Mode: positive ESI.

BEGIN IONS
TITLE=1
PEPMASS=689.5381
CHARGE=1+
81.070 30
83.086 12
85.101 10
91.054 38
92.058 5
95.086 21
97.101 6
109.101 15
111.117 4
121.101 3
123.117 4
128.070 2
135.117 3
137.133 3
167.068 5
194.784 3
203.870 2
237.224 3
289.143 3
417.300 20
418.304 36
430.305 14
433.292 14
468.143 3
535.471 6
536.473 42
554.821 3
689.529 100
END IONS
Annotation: Best ion formula, uncertain: C40H74NaO7+. This ion alone may not settle the call. Retention 454 s.
Fragment ions: 689.529 = C40H74NaO7+ (precursor); 433.292 = C24H42NaO5+; 417.300 = C24H42NaO4+; 237.224 = C16H29O+; 167.068 = C7H12NaO3+; 137.133 = C10H17+; 135.117 = C10H15+; 123.117 = C9H15+; 121.101 = C9H13+; 111.117 = C8H15+; 109.101 = C8H13+; 97.101 = C7H13+; 95.086 = C7H11+; 91.054 = C7H7+; 85.101 = C6H13+; 83.086 = C6H11+; 81.070 = C6H9+

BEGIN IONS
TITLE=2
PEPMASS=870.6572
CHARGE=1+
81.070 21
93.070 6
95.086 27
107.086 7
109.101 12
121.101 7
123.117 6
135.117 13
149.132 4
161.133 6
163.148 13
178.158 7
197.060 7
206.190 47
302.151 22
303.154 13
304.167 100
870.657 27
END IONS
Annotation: By mass alone: 163.148 C12H19+, 161.133 C12H17+, 135.117 C10H15+, 123.117 C9H15+, 109.101 C8H13+, 107.086 C8H11+, 95.086 C7H11+, 93.070 C7H9+, 81.070 C6H9+. Retention 456 s.

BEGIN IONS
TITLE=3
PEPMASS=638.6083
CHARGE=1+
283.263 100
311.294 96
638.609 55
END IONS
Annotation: Best ion formula, uncertain: C40H80NO4+. Retention 461 s.
Fragment ions: 638.609 = C40H80NO4+ (precursor); 311.294 = C20H39O2+; 283.263 = C18H35O2+

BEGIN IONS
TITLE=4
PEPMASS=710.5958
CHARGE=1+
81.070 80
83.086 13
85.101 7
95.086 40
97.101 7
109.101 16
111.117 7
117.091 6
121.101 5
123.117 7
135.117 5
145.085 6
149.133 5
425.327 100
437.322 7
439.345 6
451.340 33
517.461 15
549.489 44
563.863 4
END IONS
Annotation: Best ion formula, uncertain: C42H80NO7+. Retention 446 s.
Fragment ions: 549.489 = C35H65O4+; 517.461 = C34H61O3+; 451.340 = C27H47O5+; 439.345 = C26H47O5+; 425.327 = C25H45O5+; 149.133 = C11H17+; 145.085 = C7H13O3+; 135.117 = C10H15+; 123.117 = C9H15+; 121.101 = C9H13+; 117.091 = C6H13O2+; 111.117 = C8H15+; 109.101 = C8H13+; 97.101 = C7H13+; 95.086 = C7H11+; 85.101 = C6H13+; 83.086 = C6H11+; 81.070 = C6H9+

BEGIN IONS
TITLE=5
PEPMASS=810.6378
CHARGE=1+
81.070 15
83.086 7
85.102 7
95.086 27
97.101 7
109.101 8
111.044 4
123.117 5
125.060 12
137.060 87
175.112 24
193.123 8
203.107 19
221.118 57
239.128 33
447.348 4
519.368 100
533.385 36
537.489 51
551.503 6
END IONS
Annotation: By mass alone: 123.117 C9H15+, 109.101 C8H13+, 97.101 C7H13+, 95.086 C7H11+, 85.102 C6H13+, 83.086 C6H11+, 81.070 C6H9+. Retention 457 s.

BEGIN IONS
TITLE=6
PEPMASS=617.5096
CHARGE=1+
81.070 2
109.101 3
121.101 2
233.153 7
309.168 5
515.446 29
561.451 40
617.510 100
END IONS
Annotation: By mass alone: 109.101 C8H13+, 81.070 C6H9+. Ranked ion formulas (unconfirmed): C34H69N2O7+ (score 0.18, explains 93%). Retention 417 s.

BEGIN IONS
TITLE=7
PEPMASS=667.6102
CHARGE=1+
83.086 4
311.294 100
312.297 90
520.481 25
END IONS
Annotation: Best ion formula, uncertain: C41H80NO5+. The selected precursor is its M+1 isotope peak. Retention 455 s.

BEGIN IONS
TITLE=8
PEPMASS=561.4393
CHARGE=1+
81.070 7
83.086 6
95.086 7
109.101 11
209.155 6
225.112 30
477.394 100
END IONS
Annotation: Ranked ion formulas (unconfirmed): C31H61O8+ (score 0.59, explains 88%). The first would be C31H60O8 as [M+H]+. Assuming C31H61O8+: main product ions: 477.394 C30H53O4+, 225.112 C12H17O4+, 209.155 C13H21O2+, 109.101 C8H13+, 95.086 C7H11+, 83.086 C6H11+, 81.070 C6H9+. Retention 447 s.

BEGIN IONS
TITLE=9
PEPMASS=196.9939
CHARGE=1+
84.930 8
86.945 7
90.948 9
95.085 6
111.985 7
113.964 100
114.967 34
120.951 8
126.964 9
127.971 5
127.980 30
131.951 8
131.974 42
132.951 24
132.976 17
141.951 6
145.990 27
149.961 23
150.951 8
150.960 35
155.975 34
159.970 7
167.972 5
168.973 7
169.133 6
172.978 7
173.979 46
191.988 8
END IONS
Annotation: Reads as inorganic or metal-containing ion. Retention 482 s.

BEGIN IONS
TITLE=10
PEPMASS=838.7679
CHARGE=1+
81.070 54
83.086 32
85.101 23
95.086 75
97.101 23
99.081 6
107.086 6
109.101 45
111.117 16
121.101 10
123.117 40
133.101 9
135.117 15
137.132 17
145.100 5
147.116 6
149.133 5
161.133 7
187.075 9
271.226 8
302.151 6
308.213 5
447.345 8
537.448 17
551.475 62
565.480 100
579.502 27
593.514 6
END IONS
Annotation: By mass alone: 161.133 C12H17+, 133.101 C10H13+, 123.117 C9H15+, 121.101 C9H13+, 111.117 C8H15+, 109.101 C8H13+, 107.086 C8H11+, 97.101 C7H13+, 95.086 C7H11+, 85.101 C6H13+, 83.086 C6H11+, 81.070 C6H9+. Retention 437 s.

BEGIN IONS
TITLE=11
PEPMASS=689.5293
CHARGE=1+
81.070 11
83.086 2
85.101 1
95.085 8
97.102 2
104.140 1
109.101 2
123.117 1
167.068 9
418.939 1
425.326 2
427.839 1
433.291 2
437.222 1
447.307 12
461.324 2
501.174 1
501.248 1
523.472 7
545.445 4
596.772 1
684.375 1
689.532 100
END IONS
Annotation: Best ion formula, uncertain: C40H74NaO7+. Retention 428 s.
Fragment ions: 689.532 = C40H74NaO7+ (precursor); 545.445 = C31H61O7+; 461.324 = C26H46NaO5+; 447.307 = C25H44NaO5+; 433.291 = C24H42NaO5+; 167.068 = C7H12NaO3+; 123.117 = C9H15+; 109.101 = C8H13+; 97.102 = C7H13+; 95.085 = C7H11+; 85.101 = C6H13+; 83.086 = C6H11+; 81.070 = C6H9+

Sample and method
Acquired on: Q-Exactive
Study design: Non-targeted MS/MS profiling of extracts from Amycolatopsis cell cultures, with blank runs included.
Run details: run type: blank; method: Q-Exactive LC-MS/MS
Study: Amycolatopsis Extracts
